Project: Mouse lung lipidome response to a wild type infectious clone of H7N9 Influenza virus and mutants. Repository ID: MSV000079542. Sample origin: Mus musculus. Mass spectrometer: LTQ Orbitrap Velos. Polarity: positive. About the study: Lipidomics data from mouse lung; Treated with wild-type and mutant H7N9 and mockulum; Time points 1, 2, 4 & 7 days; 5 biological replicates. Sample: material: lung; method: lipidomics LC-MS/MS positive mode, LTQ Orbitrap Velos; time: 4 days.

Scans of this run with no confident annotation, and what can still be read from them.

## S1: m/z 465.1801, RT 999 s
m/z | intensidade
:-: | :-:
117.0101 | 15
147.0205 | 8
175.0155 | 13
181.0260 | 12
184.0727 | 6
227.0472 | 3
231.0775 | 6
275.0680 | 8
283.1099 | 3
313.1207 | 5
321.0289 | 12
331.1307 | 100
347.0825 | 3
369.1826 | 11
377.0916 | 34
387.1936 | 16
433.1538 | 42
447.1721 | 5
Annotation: Losses from the precursor: CH4O to 433.1538. Candidate ion formulas, none certain: C20H35O8P2+, score 0.55. Top candidate: [M+H]+ of C20H34O8P2. Assuming C20H35O8P2+: fragments: 447.1721 C20H33O7P2+, 433.1538 C19H31O7P2+, 377.0916 C15H23O7P2+, 369.1826 C19H30O5P+, 321.0289 C11H15O7P2+, 313.1207 C15H22O5P+, 231.0775 C10H16O4P+, 181.0260 C5H10O5P+, 175.0155 C6H8O4P+, 147.0205 C5H8O3P+. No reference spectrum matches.

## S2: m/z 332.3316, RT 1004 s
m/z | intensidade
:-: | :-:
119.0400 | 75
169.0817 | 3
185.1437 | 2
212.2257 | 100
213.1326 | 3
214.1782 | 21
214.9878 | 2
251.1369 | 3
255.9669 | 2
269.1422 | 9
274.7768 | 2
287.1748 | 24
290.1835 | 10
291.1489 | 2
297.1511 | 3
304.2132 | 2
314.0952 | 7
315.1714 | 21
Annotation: Ion formula C23H42N+; adduct and structure open. A better scan would help confirm this. Some main peaks are unassigned, so the spectrum may be mixed.

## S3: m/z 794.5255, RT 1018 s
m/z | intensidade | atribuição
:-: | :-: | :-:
91.9528 | 2 | 
117.0548 | 100 | C5H9O3+
117.0915 | 3 | 
121.0651 | 11 | C8H9O+
131.0688 | 2 | 
133.0860 | 14 | C6H13O3+
147.0807 | 10 | C10H11O+
149.0964 | 5 | C10H13O+
161.0809 | 18 | C7H13O4+
165.0913 | 8 | C10H13O2+
184.0741 | 4 | 
193.1196 | 2 | 
205.1082 | 2 | 
209.1168 | 4 | 
247.2058 | 38 | C17H27O+
273.2218 | 4 | C19H29O+
291.2323 | 41 | C19H31O2+
571.3825 | 2 | 
Annotation: Tentatively CCCCCCCCCc1ccc(OCCOCCOCCOCCOCCOCCOCCOCCOCCOCCOCCOCC(=O)OC)cc1 or a related isomer (C40H72O14, [M+NH4]+). Likely class: Phenol ethers. Estimated probability 0.52.
Candidates for C40H72O14 [M+NH4]+, with the chance of each: CCCCCCCCCc1ccc(OCCOCCOCCOCCOCCOCCOCCOCCOCCOCCOCCOCC(=O)OC)cc1: 43%; CCCCCCCCCc1ccc(OCCOCCOCCOCCOCCOCCOCCOCCOCCOCCOCCOCCC(=O)O)cc1: 14%; not listed: 43%

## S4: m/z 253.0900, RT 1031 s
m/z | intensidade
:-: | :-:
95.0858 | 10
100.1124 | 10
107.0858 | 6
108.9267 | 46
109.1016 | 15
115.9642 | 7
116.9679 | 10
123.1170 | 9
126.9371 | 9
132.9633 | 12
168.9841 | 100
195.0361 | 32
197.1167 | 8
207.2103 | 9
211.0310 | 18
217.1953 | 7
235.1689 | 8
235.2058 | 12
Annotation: Low-mass fragments fit 123.1170 C9H15+, 109.1016 C8H13+, 107.0858 C8H11+, 95.0858 C7H11+. No confident formula. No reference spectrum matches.

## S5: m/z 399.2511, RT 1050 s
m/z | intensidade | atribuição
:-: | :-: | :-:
98.9845 | 9 | H4O4P+
101.0598 | 8 | C5H9O2+
101.0961 | 18 | C6H13O+
111.0444 | 15 | C6H7O2+
124.9998 | 6 | C2H6O4P+
129.0548 | 12 | C6H9O3+
143.0104 | 18 | C2H8O5P+
199.0730 | 100 | C6H16O5P+
213.0548 | 2 | 
237.2211 | 9 | C16H29O+
238.2238 | 3 | 
255.2319 | 8 | C16H31O2+
256.2352 | 3 | 
296.2949 | 35 | 
299.1622 | 18 | C12H28O6P+
339.2533 | 21 | 
340.2557 | 11 | 
381.3105 | 2 | 
Annotation: [M+H]+ of C18H39O7P; probably Tri(butoxyethyl)phosphate, CCCCOCCOP(=O)(OCCOCCCC)OCCOCCCC or a near isomer. Likely class: Organic phosphoric acids and derivatives. Estimated probability 0.86.
Candidates for C18H39O7P [M+H]+, with the chance of each: Tri(butoxyethyl)phosphate, CCCCOCCOP(=O)(OCCOCCCC)OCCOCCCC: 44%; not listed: 56%

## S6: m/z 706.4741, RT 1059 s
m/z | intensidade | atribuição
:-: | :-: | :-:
117.0548 | 100 | C5H9O3+
121.0649 | 12 | C8H9O+
131.0710 | 3 | 
133.0861 | 9 | C6H13O3+
147.0806 | 8 | C10H11O+
149.0965 | 4 | 
161.0808 | 17 | C7H13O4+
165.0911 | 13 | C10H13O2+
184.0732 | 7 | 
191.1077 | 3 | 
193.1219 | 2 | 
205.1062 | 3 | 
209.1174 | 4 | 
247.2056 | 35 | C17H27O+
249.1331 | 5 | C11H21O6+
273.2230 | 3 | 
289.2524 | 2 | 
291.2321 | 47 | C19H31O2+
Annotation: Likely formula C36H64O12 ([M+NH4]+, ion C36H68NO12+). Likely class: Phenol ethers. Estimated probability 0.87.
Candidates for C36H64O12 [M+NH4]+, with the chance of each: CCCCCCCCCc1ccc(OCCOCCOCCOCCOCCOCCOCCOCCOCCOCC(=O)OC)cc1: 50%; CCCCCCCCCc1ccc(OCCOCCOCCOCCOCCOCCOCCOCCOCCOCCC(=O)O)cc1: 11%; not listed: 39%

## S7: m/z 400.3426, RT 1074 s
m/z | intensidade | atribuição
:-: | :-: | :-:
95.0854 | 1 | C7H11+
97.1017 | 1 | 
109.1014 | 2 | C8H13+
110.1036 | 1 | 
123.1171 | 1 | C9H15+
137.1327 | 1 | 
144.1019 | 5 | C7H14NO2+
145.1053 | 1 | 
173.0333 | 1 | 
239.2372 | 7 | C16H31O+
240.2404 | 5 | 
257.2466 | 1 | C16H33O2+
258.2519 | 1 | 
341.2687 | 24 | C20H37O4+ (loss of C3H9N)
342.2721 | 24 | 
400.3426 | 100 | precursor
Annotation: Ion formula C23H46NO4+; adduct and structure open. Likely class: Fatty Acyls. Estimated probability 1.00.

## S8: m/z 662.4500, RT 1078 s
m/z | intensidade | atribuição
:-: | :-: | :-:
117.0548 | 100 | C5H9O3+
121.0649 | 13 | C8H9O+
133.0858 | 10 | C6H13O3+
147.0805 | 7 | C10H11O+
149.0961 | 3 | 
161.0809 | 15 | C7H13O4+
163.1123 | 2 | 
165.0911 | 15 | C10H13O2+
184.0732 | 18 | C9H12O4+•
191.1062 | 4 | C12H15O2+
205.1072 | 5 | C9H17O5+
209.1170 | 6 | C12H17O3+
247.2056 | 24 | C17H27O+
249.1331 | 10 | C11H21O6+
273.2211 | 4 | C19H29O+
291.2321 | 45 | C19H31O2+
335.2585 | 5 | C21H35O3+
662.4518 | 9 | precursor
Annotation: Tentatively CCCCCCCCCc1ccc(OCCOCCOCCOCCOCCOCCOCCOCCOCC(=O)OC)cc1 or a related isomer (C34H60O11, [M+NH4]+). Likely class: Phenol ethers. Estimated probability 0.52.
Candidates for C34H60O11 [M+NH4]+, with the chance of each: CCCCCCCCCc1ccc(OCCOCCOCCOCCOCCOCCOCCOCCOCC(=O)OC)cc1: 32%; CCCCCCCCCc1ccc(OCCOCCOCCOCCOCCOCCOCCOCCOCCC(=O)O)cc1: 17%; not listed: 51%

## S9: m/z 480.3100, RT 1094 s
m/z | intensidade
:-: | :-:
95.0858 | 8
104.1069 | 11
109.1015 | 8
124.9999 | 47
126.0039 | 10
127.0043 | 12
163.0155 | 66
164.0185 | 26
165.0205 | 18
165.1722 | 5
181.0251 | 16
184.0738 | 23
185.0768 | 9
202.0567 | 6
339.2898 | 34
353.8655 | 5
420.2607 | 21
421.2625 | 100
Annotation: Ion formula C23H47NO7P+; adduct and structure open. A better scan would help confirm this.

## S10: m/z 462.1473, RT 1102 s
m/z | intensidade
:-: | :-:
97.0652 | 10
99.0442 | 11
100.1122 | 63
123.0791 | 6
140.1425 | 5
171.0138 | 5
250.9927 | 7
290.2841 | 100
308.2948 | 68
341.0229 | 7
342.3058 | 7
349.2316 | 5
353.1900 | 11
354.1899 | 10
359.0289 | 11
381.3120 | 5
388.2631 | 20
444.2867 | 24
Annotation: Low-mass fragments fit 100.1122 C6H14N+, 97.0652 C6H9O+. No confident formula. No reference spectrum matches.

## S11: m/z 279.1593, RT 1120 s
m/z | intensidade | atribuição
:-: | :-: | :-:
95.0856 | 11 | C7H11+
107.0860 | 8 | C8H11+
109.1012 | 12 | C8H13+
121.1014 | 15 | C9H13+
123.0814 | 7 | C8H11O+
123.1171 | 11 | C9H15+
135.1173 | 11 | C10H15+
137.0960 | 14 | C9H13O+
139.0776 | 6 | 
139.1131 | 5 | 
149.0233 | 100 | C8H5O3+
149.0957 | 9 | C10H13O+
163.1125 | 8 | C11H15O+
187.1461 | 6 | 
201.0461 | 40 | 
219.0563 | 31 | 
261.1374 | 6 | 
261.2202 | 11 | 
Annotation: Likely formula C16H22O4 ([M+H]+, ion C16H23O4+). Likely class: Benzene and substituted derivatives. Estimated probability 0.97.
Candidates for C16H22O4 [M+H]+, with the chance of each: Dibutyl phthalate, CCCCOC(=O)c1ccccc1C(=O)OCCCC: 30%; Diisobutyl phthalate, CC(C)COC(=O)c1ccccc1C(=O)OCC(C)C: 7%; not listed: 63%

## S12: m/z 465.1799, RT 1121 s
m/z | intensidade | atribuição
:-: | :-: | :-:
112.9998 | 7 | CH6O4P+
117.0102 | 11 | 
147.0209 | 6 | C5H8O3P+
165.0302 | 8 | 
179.0472 | 18 | C6H12O4P+
181.0268 | 6 | C5H10O5P+
195.0409 | 16 | C6H12O5P+
213.0521 | 100 | 
245.0944 | 8 | C11H18O4P+
255.1713 | 8 | C11H28O4P+
259.0130 | 81 | C6H13O7P2+
331.1312 | 92 | 
369.1819 | 13 | C19H30O5P+ (loss of CH5O3P)
377.0920 | 36 | C15H23O7P2+ (loss of C5H12O)
387.1939 | 58 | 
409.1179 | 39 | C16H27O8P2+ (loss of C4H8)
433.1541 | 95 | C19H31O7P2+ (loss of CH4O)
447.1696 | 9 | C20H33O7P2+ (loss of H2O)
Annotation: Best ion formula, uncertain: C20H35O8P2+. Estimated probability 0.61.

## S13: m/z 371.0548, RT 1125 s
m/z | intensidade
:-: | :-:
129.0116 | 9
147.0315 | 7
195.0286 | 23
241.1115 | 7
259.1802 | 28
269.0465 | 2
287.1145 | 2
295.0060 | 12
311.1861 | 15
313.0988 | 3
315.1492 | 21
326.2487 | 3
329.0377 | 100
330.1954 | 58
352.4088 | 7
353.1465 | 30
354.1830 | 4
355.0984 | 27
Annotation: Likely metal adduct ion. A better scan would help confirm this. Estimated probability 0.76.

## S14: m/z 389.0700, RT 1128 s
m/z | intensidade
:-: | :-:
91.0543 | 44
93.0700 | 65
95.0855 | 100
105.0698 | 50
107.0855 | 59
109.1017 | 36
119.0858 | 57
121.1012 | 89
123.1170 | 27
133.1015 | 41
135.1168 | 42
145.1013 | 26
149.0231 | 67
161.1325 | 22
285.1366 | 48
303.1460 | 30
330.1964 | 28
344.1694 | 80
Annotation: Low-mass fragments fit 161.1325 C12H17+, 145.1013 C11H13+, 135.1168 C10H15+, 133.1015 C10H13+, 123.1170 C9H15+, 121.1012 C9H13+, 119.0858 C9H11+, 109.1017 C8H13+, 107.0855 C8H11+, 105.0698 C8H9+, 95.0855 C7H11+, 93.0700 C7H9+, 91.0543 C7H7+. No confident formula. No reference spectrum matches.

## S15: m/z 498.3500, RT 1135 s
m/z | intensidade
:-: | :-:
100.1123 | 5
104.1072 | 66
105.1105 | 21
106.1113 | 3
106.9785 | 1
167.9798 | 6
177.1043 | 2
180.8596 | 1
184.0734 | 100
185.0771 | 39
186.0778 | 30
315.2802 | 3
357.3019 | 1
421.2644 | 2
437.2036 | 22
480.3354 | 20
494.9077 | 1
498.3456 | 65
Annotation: Low-mass fragments fit 104.1072 C5H14NO+, 100.1123 C6H14N+. No confident formula. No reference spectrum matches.

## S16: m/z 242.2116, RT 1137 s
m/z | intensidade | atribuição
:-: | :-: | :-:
109.1012 | 1 | 
123.1168 | 1 | 
189.1649 | 1 | 
224.2008 | 26 | C14H26NO+ (loss of H2O)
242.2116 | 100 | precursor
Annotation: Likely formula C14H27NO2 ([M+H]+, ion C14H28NO2+). Estimated probability 0.72.
Candidates for C14H27NO2 [M+H]+, with the chance of each: 14-aminotetradec-9-enoic acid, NCCCCC=CCCCCCCCC(=O)O: 11%; not listed: 89%

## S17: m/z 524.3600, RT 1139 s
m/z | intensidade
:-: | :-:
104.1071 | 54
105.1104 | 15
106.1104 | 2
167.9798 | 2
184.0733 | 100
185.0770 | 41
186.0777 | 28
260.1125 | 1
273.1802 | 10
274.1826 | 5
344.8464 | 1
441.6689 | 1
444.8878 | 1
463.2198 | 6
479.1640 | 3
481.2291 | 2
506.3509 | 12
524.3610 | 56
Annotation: Best ion formula, uncertain: C26H53NO7P+. The selected precursor is its M+2 isotope peak. Estimated probability 0.83.

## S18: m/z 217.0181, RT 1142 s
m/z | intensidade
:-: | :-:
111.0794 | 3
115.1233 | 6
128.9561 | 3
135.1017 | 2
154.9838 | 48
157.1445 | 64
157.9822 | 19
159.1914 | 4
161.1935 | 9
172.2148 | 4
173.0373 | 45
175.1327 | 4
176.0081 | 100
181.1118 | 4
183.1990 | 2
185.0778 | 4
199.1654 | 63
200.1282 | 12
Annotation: No confident formula. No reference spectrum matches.

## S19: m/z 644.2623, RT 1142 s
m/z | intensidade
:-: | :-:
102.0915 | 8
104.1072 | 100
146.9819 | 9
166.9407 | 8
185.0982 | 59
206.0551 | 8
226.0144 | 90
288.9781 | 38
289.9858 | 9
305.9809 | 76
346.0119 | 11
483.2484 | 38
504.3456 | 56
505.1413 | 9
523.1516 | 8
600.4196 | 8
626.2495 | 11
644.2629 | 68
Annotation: Low-mass fragments fit 104.1072 C5H14NO+. No confident formula. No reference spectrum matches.

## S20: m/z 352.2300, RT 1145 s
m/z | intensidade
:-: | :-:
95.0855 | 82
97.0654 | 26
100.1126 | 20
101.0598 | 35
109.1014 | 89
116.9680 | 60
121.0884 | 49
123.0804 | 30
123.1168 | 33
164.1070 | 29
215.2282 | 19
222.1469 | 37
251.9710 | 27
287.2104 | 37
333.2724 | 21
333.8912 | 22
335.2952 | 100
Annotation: Low-mass fragments fit 123.1168 C9H15+, 109.1014 C8H13+, 100.1126 C6H14N+, 97.0654 C6H9O+, 95.0855 C7H11+. No confident formula. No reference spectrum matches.

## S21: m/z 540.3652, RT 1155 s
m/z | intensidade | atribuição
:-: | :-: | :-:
104.1071 | 80 | C5H14NO+
125.0000 | 3 | 
184.0733 | 100 | C5H15NO4P+
258.1100 | 4 | 
357.3008 | 1 | 
522.3547 | 10 | C26H53NO7P+ (loss of H2O)
540.3658 | 33 | precursor
Annotation: Likely formula C26H54NO8P ([M+H]+, ion C26H55NO8P+). Likely class: Glycerophospholipids. Estimated probability 0.91.

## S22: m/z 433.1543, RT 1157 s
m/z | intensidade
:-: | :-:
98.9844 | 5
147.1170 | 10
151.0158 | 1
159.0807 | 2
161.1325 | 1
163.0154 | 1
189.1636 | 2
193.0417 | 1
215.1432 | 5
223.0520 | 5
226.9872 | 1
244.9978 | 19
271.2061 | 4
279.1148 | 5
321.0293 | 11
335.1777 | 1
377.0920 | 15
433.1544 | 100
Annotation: Losses from the precursor: C4H8 to 377.0920. Low-mass fragments fit 161.1325 C12H17+, 147.1170 C11H15+. No confident formula. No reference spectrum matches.

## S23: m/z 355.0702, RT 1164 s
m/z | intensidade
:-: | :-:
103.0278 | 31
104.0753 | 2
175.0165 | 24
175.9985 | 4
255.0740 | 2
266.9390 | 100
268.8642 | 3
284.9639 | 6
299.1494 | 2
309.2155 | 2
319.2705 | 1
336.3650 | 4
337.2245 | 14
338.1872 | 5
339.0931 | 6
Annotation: Likely siloxane background ion. A better scan would help confirm this. Estimated probability 0.93.

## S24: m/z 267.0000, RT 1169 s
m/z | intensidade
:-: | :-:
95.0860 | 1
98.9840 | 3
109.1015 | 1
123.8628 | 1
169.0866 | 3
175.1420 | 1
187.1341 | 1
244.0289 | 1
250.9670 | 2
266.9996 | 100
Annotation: Likely inorganic or metal-containing ion. Estimated probability 0.80.

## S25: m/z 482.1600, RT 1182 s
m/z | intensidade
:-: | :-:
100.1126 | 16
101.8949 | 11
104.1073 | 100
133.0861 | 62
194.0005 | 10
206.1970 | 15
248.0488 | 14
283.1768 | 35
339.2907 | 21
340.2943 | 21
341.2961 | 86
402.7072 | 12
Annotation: Low-mass fragments fit 104.1073 C5H14NO+, 100.1126 C6H14N+. No confident formula. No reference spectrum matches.
